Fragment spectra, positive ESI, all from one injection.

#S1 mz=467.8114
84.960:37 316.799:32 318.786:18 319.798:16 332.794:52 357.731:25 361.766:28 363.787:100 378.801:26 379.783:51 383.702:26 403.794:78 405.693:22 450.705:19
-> Likely inorganic or metal-containing ion.

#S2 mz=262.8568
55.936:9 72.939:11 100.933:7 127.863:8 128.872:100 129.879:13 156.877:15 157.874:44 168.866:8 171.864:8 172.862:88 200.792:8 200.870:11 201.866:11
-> Likely inorganic or metal-containing ion.

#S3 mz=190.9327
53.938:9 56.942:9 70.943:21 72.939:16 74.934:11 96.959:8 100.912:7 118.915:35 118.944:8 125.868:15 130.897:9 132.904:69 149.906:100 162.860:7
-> Likely inorganic or metal-containing ion.

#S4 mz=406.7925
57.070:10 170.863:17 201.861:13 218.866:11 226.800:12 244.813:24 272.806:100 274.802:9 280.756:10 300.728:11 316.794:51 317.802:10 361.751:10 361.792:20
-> Likely inorganic or metal-containing ion.

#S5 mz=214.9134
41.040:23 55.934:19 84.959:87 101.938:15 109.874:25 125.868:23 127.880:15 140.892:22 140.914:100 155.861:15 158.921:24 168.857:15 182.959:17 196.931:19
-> Likely inorganic or metal-containing ion.

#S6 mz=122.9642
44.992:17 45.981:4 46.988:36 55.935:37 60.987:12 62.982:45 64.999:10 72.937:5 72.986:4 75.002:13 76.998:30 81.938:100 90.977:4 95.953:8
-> Likely inorganic or metal-containing ion.

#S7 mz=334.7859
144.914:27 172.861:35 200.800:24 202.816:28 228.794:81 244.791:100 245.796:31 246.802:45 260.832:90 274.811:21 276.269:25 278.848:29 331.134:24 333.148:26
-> Likely inorganic or metal-containing ion.

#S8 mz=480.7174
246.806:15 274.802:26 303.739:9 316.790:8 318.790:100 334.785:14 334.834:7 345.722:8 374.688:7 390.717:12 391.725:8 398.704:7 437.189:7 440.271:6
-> Likely inorganic or metal-containing ion.

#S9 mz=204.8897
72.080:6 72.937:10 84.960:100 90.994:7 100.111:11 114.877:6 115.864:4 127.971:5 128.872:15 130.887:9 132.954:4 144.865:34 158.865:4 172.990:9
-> Likely inorganic or metal-containing ion.

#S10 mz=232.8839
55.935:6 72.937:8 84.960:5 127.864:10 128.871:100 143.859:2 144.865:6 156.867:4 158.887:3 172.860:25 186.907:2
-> Likely inorganic or metal-containing ion.

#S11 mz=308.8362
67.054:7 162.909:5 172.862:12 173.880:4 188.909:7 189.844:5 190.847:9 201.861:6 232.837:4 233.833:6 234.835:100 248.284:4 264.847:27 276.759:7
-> Likely inorganic or metal-containing ion.

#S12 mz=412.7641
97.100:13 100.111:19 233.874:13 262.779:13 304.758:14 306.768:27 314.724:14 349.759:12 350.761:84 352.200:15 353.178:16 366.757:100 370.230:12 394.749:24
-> Likely inorganic or metal-containing ion.

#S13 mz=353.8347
72.081:33 84.960:12 95.086:9 173.867:9 201.809:10 201.862:36[CHBrNO2S2+ (C4HNaO5 lost)] 263.838:10[C3BrNNaO3S2+ (C2H2O4 lost)] 264.846:16 281.849:9[C3H2BrNNaO4S2+ (C2O3 lost)] 290.803:8 296.788:11 308.836:100[C4HBrNNaO5S2+•] 309.279:18 309.837:9
-> Ion formula probably C5H2BrNNaO7S2+.

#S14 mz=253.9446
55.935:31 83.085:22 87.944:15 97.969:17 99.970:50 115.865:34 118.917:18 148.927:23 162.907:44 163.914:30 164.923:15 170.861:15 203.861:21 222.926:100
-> Likely inorganic or metal-containing ion.

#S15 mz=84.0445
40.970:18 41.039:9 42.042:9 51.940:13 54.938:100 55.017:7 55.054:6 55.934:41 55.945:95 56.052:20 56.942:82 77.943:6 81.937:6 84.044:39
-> Ion formula probably C4H6NO+. The call may need more than this one scan. Some main peaks are unassigned, so the spectrum may be mixed.

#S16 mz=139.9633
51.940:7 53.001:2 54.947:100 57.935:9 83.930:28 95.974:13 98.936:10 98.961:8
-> Likely inorganic or metal-containing ion.

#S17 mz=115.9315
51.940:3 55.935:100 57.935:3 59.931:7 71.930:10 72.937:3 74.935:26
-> Likely inorganic or metal-containing ion.

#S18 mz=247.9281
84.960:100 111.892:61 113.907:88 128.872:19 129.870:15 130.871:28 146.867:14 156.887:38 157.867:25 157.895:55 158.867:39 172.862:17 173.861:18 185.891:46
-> Likely inorganic or metal-containing ion.

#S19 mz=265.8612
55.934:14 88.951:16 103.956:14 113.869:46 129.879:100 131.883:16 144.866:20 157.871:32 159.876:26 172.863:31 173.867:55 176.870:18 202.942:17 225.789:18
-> Likely inorganic or metal-containing ion.

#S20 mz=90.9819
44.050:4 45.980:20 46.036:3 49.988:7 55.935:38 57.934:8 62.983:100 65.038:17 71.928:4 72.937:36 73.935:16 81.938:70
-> Likely inorganic or metal-containing ion.

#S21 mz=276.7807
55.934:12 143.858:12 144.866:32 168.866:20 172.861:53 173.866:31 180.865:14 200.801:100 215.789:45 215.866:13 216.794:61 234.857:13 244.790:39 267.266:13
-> Likely inorganic or metal-containing ion.

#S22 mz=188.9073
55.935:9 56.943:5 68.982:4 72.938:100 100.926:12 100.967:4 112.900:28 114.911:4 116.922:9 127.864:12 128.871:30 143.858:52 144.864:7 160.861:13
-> Likely inorganic or metal-containing ion.

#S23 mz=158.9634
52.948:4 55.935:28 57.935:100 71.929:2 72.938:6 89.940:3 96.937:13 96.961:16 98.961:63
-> Likely inorganic or metal-containing ion.

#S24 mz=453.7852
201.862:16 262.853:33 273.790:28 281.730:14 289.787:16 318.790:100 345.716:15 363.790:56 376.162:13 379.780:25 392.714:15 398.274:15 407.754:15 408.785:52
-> Likely inorganic or metal-containing ion.

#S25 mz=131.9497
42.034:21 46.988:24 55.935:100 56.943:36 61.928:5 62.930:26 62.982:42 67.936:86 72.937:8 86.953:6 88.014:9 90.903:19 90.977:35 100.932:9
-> Likely inorganic or metal-containing ion.

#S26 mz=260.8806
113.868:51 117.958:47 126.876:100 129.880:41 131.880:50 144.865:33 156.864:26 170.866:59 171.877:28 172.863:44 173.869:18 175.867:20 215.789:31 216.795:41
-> Likely inorganic or metal-containing ion.

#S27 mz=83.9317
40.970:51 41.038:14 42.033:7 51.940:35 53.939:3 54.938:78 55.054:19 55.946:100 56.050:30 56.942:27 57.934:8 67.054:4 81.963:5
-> Likely inorganic or metal-containing ion.

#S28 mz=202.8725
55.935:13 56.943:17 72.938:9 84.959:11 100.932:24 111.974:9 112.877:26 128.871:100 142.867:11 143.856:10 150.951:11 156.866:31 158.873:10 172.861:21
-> Likely inorganic or metal-containing ion.

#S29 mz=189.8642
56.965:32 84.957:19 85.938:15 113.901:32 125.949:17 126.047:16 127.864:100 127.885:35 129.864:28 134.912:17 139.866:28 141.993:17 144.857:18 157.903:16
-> Likely inorganic or metal-containing ion.

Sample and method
Species: Homo sapiens
Acquired on: 6545 Q-TOF LC/MS
Title: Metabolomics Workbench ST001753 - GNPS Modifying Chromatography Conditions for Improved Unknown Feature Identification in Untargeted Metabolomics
